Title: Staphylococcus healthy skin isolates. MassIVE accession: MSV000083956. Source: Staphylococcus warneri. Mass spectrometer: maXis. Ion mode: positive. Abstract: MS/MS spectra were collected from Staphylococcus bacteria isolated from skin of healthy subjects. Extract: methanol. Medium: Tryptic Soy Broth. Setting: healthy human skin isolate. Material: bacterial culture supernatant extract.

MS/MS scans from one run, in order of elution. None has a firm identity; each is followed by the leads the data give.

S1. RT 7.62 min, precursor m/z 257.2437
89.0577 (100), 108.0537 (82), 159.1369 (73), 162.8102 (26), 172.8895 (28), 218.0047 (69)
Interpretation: Ion formula C16H33O2+; adduct and structure open. This scan alone may not settle the call.

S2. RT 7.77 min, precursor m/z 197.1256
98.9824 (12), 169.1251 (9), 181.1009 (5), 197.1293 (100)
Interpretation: Tentative composition C10H17N2O2+. This scan alone may not settle the call.

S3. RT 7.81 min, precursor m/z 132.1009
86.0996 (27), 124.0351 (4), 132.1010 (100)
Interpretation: Ion formula C6H14NO2+; adduct and structure open. This scan alone may not settle the call.
